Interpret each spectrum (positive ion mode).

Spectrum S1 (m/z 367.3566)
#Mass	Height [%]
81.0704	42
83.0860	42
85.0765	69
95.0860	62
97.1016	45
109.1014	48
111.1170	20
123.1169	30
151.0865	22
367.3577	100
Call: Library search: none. Formula: undetermined. Small ions: 111.1170 C8H15+, 109.1014 C8H13+, 97.1016 C7H13+, 95.0860 C7H11+, 85.0765 C4H9N2+, 83.0860 C6H11+, 81.0704 C6H9+. Observed at 9.3 min.

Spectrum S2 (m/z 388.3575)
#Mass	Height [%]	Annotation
105.0702	100	C8H9+
106.0735	8
122.0965	70	C8H12N+
123.0999	7
155.0702	4
388.3570	56	C26H46NO+ (precursor)
Call: [M+H]+ of C26H45NO; a weak lead is N-(2-phenylethyl)octadecanamide, CCCCCCCCCCCCCCCCCC(=O)NCCc1ccccc1 or something close to it. This structure is predicted, not taken from a compound database. Class: Fatty Acyls. Observed at 9.4 min.
Chance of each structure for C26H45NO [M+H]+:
  N-(2-phenylethyl)octadecanamide, CCCCCCCCCCCCCCCCCC(=O)NCCc1ccccc1 (in silico): 0.68
  not listed: 0.32

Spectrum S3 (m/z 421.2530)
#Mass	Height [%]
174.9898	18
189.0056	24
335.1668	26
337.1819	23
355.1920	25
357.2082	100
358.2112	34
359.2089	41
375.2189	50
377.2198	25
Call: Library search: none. Formula: undetermined. Observed at 9.2 min.

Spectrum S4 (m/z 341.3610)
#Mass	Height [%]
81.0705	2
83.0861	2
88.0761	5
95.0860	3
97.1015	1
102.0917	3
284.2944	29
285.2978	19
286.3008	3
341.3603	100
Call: [M+H]+ of C22H45NO; a weak lead is N-ethylicosanamide, CCCCCCCCCCCCCCCCCCCC(=O)NCC or something close to it. What was isolated is the M+1 isotope of that ion. Observed at 9.3 min.

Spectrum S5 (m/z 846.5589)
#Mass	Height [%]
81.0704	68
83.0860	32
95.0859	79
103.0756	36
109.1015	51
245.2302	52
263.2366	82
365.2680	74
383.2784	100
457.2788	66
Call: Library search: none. Formula: undetermined. Small ions: 109.1015 C8H13+, 103.0756 C5H11O2+, 95.0859 C7H11+, 83.0860 C6H11+, 81.0704 C6H9+. Observed at 9.3 min.

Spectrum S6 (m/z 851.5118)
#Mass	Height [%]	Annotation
81.0704	9	C6H9+
95.0859	11	C7H11+
109.1013	6	C8H13+
395.2398	6	C20H36NaO6+
715.5100	11
716.5145	6
761.5162	18	C42H74NaO10+
762.5189	11
805.5042	9
851.5113	100	C44H76NaO14+ (precursor)
Call: Best ion formula, uncertain: C44H76NaO14+. Observed at 9.3 min.

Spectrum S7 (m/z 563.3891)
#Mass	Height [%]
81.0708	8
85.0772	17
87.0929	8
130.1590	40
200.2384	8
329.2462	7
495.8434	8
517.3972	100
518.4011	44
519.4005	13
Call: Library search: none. Formula: undetermined. Precursor loses CO2 to 519.4005. Small ions: 130.1590 C8H20N+. Observed at 9.3 min.

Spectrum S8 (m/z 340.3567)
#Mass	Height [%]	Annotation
83.0860	1	C6H11+
88.0761	3	C4H10NO+
95.0859	1	C7H11+
102.0916	2	C5H12NO+
284.2943	27	C18H38NO+
285.2976	6
323.3297	1
340.3569	100	C22H46NO+ (precursor)
Call: Likely formula C22H45NO ([M+H]+, ion C22H46NO+). Class: Fatty Acyls. Observed at 9.3 min.
Chance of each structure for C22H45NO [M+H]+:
  N-butyloctadecanamide, CCCCCCCCCCCCCCCCCC(=O)NCCCC: 0.23
  not listed: 0.77

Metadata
Mass spectrometer: Q Exactive
Study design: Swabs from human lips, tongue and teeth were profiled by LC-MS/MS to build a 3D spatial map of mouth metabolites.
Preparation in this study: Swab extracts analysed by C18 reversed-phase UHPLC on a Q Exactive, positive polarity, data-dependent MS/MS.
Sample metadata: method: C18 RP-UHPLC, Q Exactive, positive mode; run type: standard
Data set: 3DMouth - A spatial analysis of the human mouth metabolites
Tags: Human, Swab, Mouth, Teeth
